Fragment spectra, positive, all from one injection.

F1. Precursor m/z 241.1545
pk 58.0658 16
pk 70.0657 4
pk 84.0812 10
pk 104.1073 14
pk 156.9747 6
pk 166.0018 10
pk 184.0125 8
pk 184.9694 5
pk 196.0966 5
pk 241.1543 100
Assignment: Tentative composition C12H21N2O3+. This scan alone may not settle the call. Estimated probability 0.82. Retention time: 17 s.
Annotated peaks: 58.0658 = C3H8N+; 70.0657 = C4H8N+; 84.0812 = C5H10N+; 104.1073 = C5H14NO+; 196.0966 = C10H14NO3+; 241.1543 = C12H21N2O3+ precursor

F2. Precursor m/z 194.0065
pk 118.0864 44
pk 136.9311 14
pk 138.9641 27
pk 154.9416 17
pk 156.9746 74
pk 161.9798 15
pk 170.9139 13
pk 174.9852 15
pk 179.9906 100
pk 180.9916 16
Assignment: Losses from the precursor: CH4O to 161.9798. Retention time: 18 s.

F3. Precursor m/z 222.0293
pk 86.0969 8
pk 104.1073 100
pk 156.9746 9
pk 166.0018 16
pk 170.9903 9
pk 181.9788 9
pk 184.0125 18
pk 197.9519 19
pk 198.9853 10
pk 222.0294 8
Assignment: [M+K]+ of C5H14NO4P, probably Phosphocholine, C[N+](C)(C)CCOP(=O)([O-])O. Estimated probability 0.76. Retention time: 19 s.
Annotated peaks: 86.0969 = C5H12N+; 104.1073 = C5H14NO+ choline; 222.0294 = C5H14KNO4P+ precursor
Structure candidates for C5H14NO4P [M+K]+, most likely first: Phosphocholine, C[N+](C)(C)CCOP(=O)([O-])O 0.76; something else 0.24

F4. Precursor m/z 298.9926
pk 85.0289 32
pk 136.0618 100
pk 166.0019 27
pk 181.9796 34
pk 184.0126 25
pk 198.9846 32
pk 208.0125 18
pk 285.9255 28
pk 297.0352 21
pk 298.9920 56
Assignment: Fragments with one fitting formula: 85.0289 C4H5O2+. Retention time: 19 s.

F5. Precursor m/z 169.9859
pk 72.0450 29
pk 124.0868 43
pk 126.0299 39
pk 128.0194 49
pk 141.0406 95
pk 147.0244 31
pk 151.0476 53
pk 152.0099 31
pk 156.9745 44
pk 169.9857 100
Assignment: No annotation. Retention time: 19 s.

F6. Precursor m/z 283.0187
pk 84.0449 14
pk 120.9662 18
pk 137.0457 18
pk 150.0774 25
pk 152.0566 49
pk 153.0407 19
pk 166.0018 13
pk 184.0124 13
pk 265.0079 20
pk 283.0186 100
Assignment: Losses from the precursor: C6H10O5 to 120.9662. Retention time: 20 s.

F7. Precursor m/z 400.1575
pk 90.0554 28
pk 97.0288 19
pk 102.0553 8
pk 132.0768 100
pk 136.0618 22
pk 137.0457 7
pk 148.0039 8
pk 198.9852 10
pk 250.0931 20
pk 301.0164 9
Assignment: Fragments with one fitting formula: 102.0553 C4H8NO2+, 97.0288 C5H5O2+, 90.0554 C3H8NO2+. Retention time: 21 s.

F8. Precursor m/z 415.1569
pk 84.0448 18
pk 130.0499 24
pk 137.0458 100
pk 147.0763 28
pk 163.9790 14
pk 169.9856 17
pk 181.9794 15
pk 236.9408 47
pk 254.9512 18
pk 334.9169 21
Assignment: Fragments with one fitting formula: 147.0763 C5H11N2O3+, 130.0499 C5H8NO3+, 84.0448 C4H6NO+. Often a marker: 84.0448 (glutamate or glutamine fragment); isomers are possible. Retention time: 21 s.

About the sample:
Organism or sample type: Mus musculus
Mass spectrometer: Q Exactive
Study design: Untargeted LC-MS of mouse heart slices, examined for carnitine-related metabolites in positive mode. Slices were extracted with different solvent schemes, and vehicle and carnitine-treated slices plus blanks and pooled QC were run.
Extract: methanol-water (1:1)
Latitude and longitude as deposited: 35.19 N, 97.44 W
Material: heart slices
Method: C8 column, positive mode, Q Exactive
Study: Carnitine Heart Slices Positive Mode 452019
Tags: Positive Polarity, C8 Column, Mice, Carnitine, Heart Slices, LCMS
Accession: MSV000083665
